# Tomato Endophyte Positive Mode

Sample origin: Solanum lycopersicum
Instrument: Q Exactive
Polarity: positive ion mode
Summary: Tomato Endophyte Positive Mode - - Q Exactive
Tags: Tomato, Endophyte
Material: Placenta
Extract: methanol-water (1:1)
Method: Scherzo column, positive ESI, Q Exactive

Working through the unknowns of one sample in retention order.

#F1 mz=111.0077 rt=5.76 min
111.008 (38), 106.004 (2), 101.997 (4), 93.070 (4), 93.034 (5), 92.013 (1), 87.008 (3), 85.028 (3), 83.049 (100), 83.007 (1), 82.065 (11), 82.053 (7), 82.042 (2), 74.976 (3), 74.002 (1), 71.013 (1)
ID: Ion formula C5H3O3+; adduct and structure open. May be an in-source fragment.

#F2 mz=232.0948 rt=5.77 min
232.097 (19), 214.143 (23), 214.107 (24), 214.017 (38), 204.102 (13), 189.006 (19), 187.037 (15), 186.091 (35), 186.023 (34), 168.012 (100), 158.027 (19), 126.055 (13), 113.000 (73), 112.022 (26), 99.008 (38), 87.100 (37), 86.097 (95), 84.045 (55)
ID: Mass differences fit C2H7N to 187.037. Best ion formula, uncertain: C13H14NO3+. Much of the strong signal is not assigned to this ion.

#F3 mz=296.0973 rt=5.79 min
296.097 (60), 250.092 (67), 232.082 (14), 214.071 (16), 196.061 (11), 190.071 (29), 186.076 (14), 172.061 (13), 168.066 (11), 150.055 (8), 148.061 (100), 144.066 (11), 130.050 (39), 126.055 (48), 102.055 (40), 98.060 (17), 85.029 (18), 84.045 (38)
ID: Mass differences fit CH2O2 to 250.092, CH2O2 + H2O to 232.082. Likely formula C10H17NO9 ([M+H]+, ion C10H18NO9+). Class: Carboxylic acids and derivatives.
Candidates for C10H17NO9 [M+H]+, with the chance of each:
  17% O=C(O)CCC(NCC(O)C(O)C(O)C(=O)O)C(=O)O (in silico)
  83% none of these
